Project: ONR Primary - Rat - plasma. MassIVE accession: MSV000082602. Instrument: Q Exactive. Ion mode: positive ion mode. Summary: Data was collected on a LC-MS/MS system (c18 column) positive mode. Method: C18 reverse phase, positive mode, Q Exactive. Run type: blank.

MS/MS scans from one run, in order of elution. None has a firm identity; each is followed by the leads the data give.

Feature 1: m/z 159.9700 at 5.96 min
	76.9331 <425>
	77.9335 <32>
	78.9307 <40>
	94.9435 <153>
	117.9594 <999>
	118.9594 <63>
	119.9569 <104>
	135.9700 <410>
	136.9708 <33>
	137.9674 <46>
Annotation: Likely inorganic or metal-containing ion. Estimated probability 0.80.

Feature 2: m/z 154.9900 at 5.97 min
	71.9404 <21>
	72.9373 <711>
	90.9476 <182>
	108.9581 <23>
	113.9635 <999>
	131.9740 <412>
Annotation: Likely inorganic or metal-containing ion. Estimated probability 0.80.

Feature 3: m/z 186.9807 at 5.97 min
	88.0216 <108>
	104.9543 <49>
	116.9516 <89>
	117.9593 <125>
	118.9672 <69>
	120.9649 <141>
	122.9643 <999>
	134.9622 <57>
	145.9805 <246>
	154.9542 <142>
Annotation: Likely inorganic or metal-containing ion. Estimated probability 0.80.

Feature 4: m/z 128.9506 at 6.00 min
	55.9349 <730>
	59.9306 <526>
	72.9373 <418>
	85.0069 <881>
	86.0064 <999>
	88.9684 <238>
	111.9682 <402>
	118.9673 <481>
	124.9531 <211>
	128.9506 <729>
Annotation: Likely inorganic or metal-containing ion. Estimated probability 0.80.

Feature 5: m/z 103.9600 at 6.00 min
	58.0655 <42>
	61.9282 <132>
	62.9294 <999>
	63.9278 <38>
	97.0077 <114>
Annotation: Likely inorganic or metal-containing ion. Estimated probability 0.80.

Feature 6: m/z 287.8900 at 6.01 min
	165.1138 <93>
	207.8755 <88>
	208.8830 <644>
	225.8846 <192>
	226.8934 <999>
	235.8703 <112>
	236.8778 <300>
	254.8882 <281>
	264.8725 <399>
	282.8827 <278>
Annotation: Likely inorganic or metal-containing ion. Estimated probability 0.80.

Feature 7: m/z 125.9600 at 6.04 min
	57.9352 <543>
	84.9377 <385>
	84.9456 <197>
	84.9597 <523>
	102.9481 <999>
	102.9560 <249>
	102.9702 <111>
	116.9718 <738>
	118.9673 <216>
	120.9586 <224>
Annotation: Likely inorganic or metal-containing ion. Estimated probability 0.80.

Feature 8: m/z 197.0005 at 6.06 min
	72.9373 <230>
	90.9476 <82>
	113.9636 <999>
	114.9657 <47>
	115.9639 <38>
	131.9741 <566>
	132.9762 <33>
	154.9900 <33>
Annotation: Likely inorganic or metal-containing ion. Estimated probability 0.80.

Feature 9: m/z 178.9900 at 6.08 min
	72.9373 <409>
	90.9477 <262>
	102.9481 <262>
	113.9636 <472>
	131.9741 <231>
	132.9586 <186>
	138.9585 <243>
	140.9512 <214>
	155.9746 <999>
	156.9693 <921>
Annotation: Likely inorganic or metal-containing ion. Estimated probability 0.80.

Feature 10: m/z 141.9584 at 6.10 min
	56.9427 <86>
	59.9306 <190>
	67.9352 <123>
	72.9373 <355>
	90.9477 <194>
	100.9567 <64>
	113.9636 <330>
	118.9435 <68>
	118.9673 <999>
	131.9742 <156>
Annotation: Likely inorganic or metal-containing ion. Estimated probability 0.80.

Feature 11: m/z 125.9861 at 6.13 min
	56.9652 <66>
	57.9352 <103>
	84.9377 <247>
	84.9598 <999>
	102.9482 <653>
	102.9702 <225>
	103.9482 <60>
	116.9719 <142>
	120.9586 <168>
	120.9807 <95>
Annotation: Likely inorganic or metal-containing ion. Estimated probability 0.80.

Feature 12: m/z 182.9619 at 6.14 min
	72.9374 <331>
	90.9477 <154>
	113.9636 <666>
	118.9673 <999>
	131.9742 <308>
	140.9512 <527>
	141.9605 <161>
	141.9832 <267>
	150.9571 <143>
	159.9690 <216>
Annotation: Likely inorganic or metal-containing ion. Estimated probability 0.80.

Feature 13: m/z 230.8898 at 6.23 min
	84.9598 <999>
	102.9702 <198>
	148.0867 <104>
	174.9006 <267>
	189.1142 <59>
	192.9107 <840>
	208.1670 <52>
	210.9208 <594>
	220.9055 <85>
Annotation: Likely inorganic or metal-containing ion. Estimated probability 0.80.

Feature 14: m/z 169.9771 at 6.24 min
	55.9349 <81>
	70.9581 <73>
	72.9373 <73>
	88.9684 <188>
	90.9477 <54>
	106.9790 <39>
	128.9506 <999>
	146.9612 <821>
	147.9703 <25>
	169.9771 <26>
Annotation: Likely inorganic or metal-containing ion. Estimated probability 0.80.

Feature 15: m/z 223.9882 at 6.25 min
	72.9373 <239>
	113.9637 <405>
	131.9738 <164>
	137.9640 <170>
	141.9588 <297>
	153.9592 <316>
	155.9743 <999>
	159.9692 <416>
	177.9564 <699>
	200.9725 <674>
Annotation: Likely inorganic or metal-containing ion. Estimated probability 0.80.

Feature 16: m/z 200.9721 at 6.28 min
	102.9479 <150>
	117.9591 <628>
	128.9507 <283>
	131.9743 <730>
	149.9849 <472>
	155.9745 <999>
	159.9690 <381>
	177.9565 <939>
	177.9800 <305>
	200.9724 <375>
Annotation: Likely inorganic or metal-containing ion. Estimated probability 0.80.

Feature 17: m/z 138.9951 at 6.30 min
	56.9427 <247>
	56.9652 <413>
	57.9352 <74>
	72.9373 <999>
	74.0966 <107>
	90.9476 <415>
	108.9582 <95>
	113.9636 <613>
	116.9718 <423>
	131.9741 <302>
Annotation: Likely inorganic or metal-containing ion. Estimated probability 0.80.

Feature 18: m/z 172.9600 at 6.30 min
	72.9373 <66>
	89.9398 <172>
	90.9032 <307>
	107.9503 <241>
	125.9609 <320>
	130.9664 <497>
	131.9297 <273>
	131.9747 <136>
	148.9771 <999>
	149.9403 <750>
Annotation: Likely inorganic or metal-containing ion. Estimated probability 0.80.

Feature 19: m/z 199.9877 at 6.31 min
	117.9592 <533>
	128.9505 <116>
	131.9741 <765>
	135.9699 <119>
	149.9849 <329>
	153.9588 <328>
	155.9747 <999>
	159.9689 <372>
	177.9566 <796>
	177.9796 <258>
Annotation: Likely inorganic or metal-containing ion. Estimated probability 0.80.

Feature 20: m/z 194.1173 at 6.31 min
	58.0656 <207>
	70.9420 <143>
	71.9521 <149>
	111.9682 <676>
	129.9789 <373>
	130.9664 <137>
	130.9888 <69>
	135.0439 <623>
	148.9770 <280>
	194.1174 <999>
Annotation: C11H16NO2+; most likely C11H16NO2 as [M]+. No structure assigned.

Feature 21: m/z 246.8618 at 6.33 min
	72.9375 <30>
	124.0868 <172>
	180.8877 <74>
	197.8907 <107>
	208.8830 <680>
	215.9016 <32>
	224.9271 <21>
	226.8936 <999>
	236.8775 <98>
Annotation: Likely inorganic or metal-containing ion. Estimated probability 0.80.

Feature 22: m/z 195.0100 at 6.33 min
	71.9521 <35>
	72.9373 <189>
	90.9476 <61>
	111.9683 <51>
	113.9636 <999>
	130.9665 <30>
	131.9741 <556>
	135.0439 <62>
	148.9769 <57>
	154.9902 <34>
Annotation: Likely inorganic or metal-containing ion. Estimated probability 0.80.

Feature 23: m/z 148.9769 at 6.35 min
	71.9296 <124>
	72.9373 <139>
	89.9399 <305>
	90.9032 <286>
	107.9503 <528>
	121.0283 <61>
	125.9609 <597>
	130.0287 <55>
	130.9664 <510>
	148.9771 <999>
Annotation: Likely inorganic or metal-containing ion. Estimated probability 0.80.

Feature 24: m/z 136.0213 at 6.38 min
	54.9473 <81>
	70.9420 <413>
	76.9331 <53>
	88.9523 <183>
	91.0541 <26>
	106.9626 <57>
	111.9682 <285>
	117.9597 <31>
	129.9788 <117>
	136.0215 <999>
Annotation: Likely inorganic or metal-containing ion. Estimated probability 0.80.

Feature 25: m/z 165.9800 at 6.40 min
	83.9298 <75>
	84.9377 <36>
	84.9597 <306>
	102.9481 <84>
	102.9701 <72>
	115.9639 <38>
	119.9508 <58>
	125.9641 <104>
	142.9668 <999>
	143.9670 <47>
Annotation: Likely inorganic or metal-containing ion. Estimated probability 0.80.

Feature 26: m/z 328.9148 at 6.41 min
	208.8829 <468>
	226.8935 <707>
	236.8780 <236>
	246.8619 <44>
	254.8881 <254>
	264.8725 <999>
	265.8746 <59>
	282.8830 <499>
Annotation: Likely inorganic or metal-containing ion. Estimated probability 0.80.

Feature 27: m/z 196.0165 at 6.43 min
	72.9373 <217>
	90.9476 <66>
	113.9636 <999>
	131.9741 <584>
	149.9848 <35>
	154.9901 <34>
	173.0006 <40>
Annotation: Likely inorganic or metal-containing ion. Estimated probability 0.80.

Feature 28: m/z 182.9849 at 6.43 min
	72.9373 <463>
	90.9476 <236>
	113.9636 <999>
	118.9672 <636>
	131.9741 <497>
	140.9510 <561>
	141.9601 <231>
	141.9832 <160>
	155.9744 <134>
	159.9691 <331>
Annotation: Likely inorganic or metal-containing ion. Estimated probability 0.80.

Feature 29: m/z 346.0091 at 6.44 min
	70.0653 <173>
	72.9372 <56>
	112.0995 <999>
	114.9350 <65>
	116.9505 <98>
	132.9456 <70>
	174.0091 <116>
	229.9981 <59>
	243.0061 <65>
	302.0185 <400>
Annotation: Losses from the precursor: CO2 to 302.0185. No formula scored well. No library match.

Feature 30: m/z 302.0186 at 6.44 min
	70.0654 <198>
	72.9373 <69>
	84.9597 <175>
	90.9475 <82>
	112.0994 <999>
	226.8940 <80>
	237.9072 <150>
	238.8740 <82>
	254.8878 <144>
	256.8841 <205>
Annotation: Likely inorganic or metal-containing ion. A better scan would help confirm this. Estimated probability 0.78.
